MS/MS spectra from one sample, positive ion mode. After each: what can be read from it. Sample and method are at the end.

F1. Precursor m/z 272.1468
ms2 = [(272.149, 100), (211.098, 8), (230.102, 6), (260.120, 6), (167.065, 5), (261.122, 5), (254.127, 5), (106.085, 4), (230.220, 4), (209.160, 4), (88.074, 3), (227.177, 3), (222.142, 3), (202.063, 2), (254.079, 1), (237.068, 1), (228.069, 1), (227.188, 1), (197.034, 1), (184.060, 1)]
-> Precursor loses C3H6 to 230.102. Fragments with one fitting formula: 106.085 C4H12NO2+. Retention time: 650 s.

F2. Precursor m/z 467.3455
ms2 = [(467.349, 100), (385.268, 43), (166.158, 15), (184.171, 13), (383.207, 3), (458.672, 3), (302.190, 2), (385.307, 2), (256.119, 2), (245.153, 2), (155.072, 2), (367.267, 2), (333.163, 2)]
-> Tentative formulas, best first: C26H47N2O5+ (72% of fragment height). Retention time: 652 s.

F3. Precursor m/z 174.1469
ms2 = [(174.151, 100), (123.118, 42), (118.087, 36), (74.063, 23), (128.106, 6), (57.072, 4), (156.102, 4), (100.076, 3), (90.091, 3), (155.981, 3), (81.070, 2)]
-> Ion C9H20NO2+, likely [M+H]+ of C9H19NO2; structure open. Retention time: 657 s.

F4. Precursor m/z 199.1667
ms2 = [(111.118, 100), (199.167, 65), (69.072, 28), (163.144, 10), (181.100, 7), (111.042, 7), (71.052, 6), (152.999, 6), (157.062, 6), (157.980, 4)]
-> Tentative formulas, best first: C12H23O2+ (34% of fragment height). Retention time: 669 s.

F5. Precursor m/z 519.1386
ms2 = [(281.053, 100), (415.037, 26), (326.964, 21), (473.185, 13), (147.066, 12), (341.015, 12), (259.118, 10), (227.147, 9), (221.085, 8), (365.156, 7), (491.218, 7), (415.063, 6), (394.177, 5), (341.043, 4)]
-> Reads as siloxane background ion. Retention time: 671 s.

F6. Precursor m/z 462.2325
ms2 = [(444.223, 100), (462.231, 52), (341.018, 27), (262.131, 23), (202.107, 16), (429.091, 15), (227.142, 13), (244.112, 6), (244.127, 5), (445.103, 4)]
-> Ion C20H33N5NaO6+, likely [M+Na]+ of C20H33N5O6; structure open. This ion alone may not settle the call. Retention time: 674 s.
Fragment ions: 444.223: C20H31N5NaO5+ (H2O lost); 462.231: C20H33N5NaO6+ precursor

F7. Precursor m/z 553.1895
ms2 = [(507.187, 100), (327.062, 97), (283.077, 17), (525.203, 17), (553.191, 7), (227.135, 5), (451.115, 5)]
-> Precursor loses CO to 525.203, CH2O2 to 507.187. Retention time: 674 s.

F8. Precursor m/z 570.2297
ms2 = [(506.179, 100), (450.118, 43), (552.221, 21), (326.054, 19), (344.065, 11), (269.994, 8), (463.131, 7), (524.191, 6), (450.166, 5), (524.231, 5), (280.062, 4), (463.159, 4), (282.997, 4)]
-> Precursor loses H2O to 552.221. Tentative formulas, best first: C22H40N3O12S+ (100% of fragment height). Retention time: 674 s.

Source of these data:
Instrument: TripleTOF 5600
Study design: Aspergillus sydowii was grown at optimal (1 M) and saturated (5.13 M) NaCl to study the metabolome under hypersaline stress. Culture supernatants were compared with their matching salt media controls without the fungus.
Treatment: 1 M NaCl (optimal)
Method: TripleTOF 5600+ positive, Phenyl-Hexyl nanoLC
Run type: medium control
Material: culture medium
Data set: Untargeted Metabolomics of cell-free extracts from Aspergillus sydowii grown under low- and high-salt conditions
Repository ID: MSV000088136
